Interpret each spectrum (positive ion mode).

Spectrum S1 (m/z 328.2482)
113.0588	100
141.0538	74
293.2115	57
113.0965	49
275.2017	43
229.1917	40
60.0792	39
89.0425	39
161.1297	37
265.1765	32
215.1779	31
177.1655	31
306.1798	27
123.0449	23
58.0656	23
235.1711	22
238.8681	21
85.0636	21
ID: Ion formula probably C18H34NO4+. Elutes at 834 s.

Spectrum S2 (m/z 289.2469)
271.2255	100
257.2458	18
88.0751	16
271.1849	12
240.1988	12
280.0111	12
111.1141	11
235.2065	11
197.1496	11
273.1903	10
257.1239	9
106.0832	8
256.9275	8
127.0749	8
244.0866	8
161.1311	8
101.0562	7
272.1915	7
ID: Low-mass fragments fit 88.0751 C4H10NO+. Elutes at 854 s.

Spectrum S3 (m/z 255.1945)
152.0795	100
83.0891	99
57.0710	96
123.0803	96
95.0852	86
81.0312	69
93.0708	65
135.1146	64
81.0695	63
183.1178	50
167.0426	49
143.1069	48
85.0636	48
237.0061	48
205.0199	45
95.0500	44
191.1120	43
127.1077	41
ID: Low-mass fragments fit 95.0500 C6H7O+, 93.0708 C7H9+, 57.0710 C4H9+. Elutes at 827 s.

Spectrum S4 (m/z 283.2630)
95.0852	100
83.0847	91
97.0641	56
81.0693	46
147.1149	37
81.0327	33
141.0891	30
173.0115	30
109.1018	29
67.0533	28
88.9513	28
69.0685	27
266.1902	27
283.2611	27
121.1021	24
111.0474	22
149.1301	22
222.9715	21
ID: Composition C18H35O2+; not identified further. Elutes at 843 s.

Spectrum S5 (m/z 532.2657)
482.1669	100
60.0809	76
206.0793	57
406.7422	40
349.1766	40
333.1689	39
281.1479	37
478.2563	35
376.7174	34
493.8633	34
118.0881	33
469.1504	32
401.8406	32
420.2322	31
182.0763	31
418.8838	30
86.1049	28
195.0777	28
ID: Low-mass fragments fit 60.0809 C3H10N+. Elutes at 821 s.

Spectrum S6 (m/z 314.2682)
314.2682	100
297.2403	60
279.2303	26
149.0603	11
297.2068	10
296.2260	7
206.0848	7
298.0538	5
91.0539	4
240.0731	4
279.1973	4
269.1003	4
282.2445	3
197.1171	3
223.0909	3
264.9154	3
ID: Ion formula probably C18H36NO3+. Elutes at 853 s.

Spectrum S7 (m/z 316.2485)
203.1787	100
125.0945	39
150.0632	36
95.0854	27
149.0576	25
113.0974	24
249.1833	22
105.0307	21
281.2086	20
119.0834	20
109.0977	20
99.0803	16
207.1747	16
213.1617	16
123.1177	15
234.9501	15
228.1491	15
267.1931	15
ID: Ion formula probably C17H34NO4+. Elutes at 842 s.

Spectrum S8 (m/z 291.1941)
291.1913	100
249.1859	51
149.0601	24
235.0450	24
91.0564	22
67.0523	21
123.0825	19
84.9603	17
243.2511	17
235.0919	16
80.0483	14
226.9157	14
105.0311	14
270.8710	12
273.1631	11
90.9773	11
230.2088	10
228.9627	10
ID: Unassigned. Elutes at 852 s.

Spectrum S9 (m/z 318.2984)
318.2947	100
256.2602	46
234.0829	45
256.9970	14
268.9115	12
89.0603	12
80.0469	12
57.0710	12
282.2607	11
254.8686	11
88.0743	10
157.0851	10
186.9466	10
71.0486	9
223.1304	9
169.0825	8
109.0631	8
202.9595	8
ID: Low-mass fragments fit 89.0603 C4H9O2+, 57.0710 C4H9+. Possible markers: 89.0603 (polyethylene glycol unit). Elutes at 830 s.

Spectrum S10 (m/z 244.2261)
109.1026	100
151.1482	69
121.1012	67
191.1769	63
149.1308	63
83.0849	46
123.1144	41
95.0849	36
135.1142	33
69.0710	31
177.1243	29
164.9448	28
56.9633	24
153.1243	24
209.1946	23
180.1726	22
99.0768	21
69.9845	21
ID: Low-mass fragments fit 83.0849 C6H11+. Ranked ion formulas (unconfirmed): C14H30NO2+ (41% of fragment height). Elutes at 824 s.

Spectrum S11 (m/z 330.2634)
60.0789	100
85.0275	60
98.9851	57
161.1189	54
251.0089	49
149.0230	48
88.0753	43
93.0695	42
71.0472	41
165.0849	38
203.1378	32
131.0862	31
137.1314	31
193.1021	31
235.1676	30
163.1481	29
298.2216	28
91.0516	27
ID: Low-mass fragments fit 88.0753 C4H10NO+. Elutes at 823 s.

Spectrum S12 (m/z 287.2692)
226.2156	100 = C14H28NO+ (loss of C2H7NO)
270.2392	13
113.0958	12 = C7H13O+ (loss of C9H22N2O)
135.0773	10
287.2660	10
133.0994	10
105.1003	9
109.1005	8 = C8H13+ (loss of C8H22N2O2)
190.0471	8
85.0619	6
95.0854	6 = C7H11+ (loss of C9H24N2O2)
119.0847	6 = C9H11+ (loss of C7H24N2O2)
250.9000	6
259.8809	6
240.1438	5
161.1302	5
255.1307	5
250.9372	5
ID: Likely formula C16H34N2O2 ([M+H]+, ion C16H35N2O2+). (p = 0.79). Elutes at 830 s.
Possible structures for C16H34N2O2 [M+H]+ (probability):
  N-[2-(2-hydroxyethylamino)ethyl]dodecanamide, CCCCCCCCCCCC(=O)NCCNCCO 0.14
  N-[2-(2-aminoethoxy)ethyl]dodecanamide, CCCCCCCCCCCC(=O)NCCOCCN 0.08
  something else 0.78

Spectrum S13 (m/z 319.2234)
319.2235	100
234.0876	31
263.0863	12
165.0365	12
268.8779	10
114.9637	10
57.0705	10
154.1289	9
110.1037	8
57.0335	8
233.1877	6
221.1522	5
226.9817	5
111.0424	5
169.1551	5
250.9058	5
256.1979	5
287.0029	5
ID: Low-mass fragments fit 57.0705 C4H9+, 57.0335 C3H5O+. Elutes at 844 s.

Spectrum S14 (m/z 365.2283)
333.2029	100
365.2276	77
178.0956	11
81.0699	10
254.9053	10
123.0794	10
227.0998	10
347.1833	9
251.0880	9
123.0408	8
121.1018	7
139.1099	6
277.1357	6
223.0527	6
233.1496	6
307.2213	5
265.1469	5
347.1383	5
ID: Losses from the precursor: CH4O to 333.2029. Low-mass fragments fit 121.1018 C9H13+, 81.0699 C6H9+. Elutes at 847 s.

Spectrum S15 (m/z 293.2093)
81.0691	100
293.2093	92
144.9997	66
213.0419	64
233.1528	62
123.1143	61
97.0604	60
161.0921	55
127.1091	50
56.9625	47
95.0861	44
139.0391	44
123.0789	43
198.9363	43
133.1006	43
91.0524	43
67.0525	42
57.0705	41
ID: Low-mass fragments fit 95.0861 C7H11+, 57.0705 C4H9+. Elutes at 826 s.

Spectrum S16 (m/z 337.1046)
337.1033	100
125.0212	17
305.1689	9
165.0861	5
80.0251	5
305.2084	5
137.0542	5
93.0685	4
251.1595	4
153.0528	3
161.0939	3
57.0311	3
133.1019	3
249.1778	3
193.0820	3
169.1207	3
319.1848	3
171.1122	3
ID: Low-mass fragments fit 133.1019 C10H13+. Elutes at 842 s.

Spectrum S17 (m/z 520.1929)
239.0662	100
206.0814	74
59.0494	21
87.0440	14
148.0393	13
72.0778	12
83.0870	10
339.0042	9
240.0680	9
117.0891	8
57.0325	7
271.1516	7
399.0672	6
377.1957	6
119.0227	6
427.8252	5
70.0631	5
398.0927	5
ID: Low-mass fragments fit 87.0440 C4H7O2+, 59.0494 C3H7O+, 57.0325 C3H5O+. Elutes at 841 s.

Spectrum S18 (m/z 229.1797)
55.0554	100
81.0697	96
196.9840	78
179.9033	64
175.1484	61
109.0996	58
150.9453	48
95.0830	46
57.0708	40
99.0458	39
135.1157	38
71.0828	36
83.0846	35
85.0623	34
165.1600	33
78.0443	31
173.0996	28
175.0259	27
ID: Ion formula probably C13H25O3+. Some main peaks are unassigned, so the spectrum may be mixed. Elutes at 839 s.

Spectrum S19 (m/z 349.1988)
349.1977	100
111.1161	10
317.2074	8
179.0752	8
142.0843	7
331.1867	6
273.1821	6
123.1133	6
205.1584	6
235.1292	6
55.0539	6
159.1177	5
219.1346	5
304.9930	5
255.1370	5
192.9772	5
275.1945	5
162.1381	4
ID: Losses from the precursor: H2O to 331.1867. Low-mass fragments fit 159.1177 C12H15+, 111.1161 C8H15+, 55.0539 C4H7+. Elutes at 839 s.

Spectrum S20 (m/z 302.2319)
302.2308	100 = precursor
285.2049	76 = C16H29O4+ (loss of NH3)
267.1950	55 = C16H27O3+ (loss of H2O + NH3)
249.1851	9 = C16H25O2+ (loss of 2 H2O + NH3)
60.0791	8
270.9083	7
285.2793	6
95.0827	5
266.2587	5
284.1850	4
274.3248	3
ID: Ion formula probably C16H32NO4+. (p = 0.82). Elutes at 851 s.

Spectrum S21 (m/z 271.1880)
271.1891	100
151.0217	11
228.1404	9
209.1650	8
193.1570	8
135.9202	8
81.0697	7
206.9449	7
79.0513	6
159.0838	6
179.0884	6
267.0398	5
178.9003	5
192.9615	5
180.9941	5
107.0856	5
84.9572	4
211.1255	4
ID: Low-mass fragments fit 81.0697 C6H9+. Elutes at 823 s.

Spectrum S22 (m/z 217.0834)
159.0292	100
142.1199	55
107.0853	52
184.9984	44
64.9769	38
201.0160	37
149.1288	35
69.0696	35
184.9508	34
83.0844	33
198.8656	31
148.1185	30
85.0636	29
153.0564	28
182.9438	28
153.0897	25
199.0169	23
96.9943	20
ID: Low-mass fragments fit 107.0853 C8H11+, 69.0696 C5H9+. Elutes at 834 s.

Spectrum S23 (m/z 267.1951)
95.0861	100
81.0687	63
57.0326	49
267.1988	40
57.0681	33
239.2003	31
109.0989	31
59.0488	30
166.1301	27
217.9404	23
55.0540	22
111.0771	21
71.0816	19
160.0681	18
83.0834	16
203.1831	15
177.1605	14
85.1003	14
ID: Losses from the precursor: CO to 239.2003. Low-mass fragments fit 95.0861 C7H11+, 85.1003 C6H13+, 59.0488 C3H7O+, 57.0326 C3H5O+, 55.0540 C4H7+. Elutes at 831 s.

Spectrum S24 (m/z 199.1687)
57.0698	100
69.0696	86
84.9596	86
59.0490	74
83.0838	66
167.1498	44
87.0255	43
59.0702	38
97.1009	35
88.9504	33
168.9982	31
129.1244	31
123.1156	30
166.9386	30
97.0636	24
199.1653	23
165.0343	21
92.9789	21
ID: Ion formula probably C12H23O2+. Some main peaks are unassigned, so the spectrum may be mixed. Elutes at 825 s.

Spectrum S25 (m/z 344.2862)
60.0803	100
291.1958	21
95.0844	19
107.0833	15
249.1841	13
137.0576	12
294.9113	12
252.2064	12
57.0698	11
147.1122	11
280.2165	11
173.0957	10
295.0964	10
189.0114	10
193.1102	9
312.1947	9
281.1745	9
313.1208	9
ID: Low-mass fragments fit 60.0803 C3H10N+, 57.0698 C4H9+. Elutes at 852 s.

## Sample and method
MS platform: 6545 Q-TOF LC/MS
Study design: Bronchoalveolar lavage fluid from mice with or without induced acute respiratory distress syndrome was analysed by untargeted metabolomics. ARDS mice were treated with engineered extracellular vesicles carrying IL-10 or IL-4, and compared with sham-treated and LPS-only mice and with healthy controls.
Sample: run type: blank
Study: Untargeted metabolomics of mice BALF (treatment of ARDS with EVs)
